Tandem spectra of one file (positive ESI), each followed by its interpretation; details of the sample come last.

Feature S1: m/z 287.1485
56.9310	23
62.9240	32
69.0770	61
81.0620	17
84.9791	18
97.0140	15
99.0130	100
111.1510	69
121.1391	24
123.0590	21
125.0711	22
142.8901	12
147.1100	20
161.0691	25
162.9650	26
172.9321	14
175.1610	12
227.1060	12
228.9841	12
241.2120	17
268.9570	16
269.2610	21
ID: No confident formula. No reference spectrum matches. Observed at 1792 s.

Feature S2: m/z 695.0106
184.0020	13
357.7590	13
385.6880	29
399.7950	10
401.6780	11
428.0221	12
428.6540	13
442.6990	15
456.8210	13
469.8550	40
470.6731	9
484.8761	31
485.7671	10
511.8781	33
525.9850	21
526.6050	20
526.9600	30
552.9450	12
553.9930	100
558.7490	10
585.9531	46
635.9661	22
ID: Reads as inorganic or metal-containing ion. Confidence 0.65. Observed at 1793 s.

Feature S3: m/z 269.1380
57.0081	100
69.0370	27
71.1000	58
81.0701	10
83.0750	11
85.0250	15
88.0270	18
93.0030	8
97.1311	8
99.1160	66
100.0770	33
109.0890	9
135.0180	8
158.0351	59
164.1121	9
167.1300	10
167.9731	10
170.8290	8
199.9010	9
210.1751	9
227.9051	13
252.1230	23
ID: No confident formula. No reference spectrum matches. Observed at 1792 s.

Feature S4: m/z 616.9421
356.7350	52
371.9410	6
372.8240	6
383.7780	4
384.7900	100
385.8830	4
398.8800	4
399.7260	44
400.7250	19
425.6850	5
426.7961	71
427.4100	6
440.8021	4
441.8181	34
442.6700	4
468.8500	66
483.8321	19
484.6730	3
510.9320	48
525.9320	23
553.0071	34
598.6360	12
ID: Reads as inorganic or metal-containing ion. Confidence 0.65. Observed at 1793 s.

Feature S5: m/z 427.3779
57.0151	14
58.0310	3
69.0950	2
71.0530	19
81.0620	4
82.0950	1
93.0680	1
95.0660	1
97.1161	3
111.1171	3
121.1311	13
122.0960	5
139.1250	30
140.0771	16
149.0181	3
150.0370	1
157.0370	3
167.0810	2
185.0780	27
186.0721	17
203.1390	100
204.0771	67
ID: The ion is C26H51O4+. A better scan would help confirm this. Some main peaks are unassigned, so the spectrum may be mixed. Observed at 1793 s.

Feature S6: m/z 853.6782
87.0451	1
104.0880	2
124.9670	5
184.0390	100	C11H6NO2+
185.0500	38
186.0420	22
186.9750	2
268.1141	2
284.1951	2
285.2890	1
570.3851	1
570.7740	2
576.4630	3
576.7950	1
670.5560	10
671.0250	1
794.3540	1
794.8170	5
795.6610	1
ID: Ion formula probably C49H94N2O7P+. Observed at 1793 s.

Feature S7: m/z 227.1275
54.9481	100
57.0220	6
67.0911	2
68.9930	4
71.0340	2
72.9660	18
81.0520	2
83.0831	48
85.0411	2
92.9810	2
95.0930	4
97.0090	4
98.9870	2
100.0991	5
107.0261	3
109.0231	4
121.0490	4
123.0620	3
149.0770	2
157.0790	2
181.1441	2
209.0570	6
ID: The ion is C12H19O4+. A better scan would help confirm this. Some main peaks are unassigned, so the spectrum may be mixed. Observed at 1793 s.

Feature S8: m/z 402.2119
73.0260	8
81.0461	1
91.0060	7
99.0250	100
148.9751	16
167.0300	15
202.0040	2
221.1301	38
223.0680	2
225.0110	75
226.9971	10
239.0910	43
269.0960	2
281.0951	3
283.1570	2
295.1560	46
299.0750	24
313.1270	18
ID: Reads as siloxane background ion. A better scan would help confirm this. Confidence 0.93. Observed at 1793 s.

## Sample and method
Species: Homo sapiens
Acquired on: Orbitrap Eclipse
Method: MS/MS in quadrupole linear ion trap
Material: plasma (NIST SRM 1950 reference material)
Project: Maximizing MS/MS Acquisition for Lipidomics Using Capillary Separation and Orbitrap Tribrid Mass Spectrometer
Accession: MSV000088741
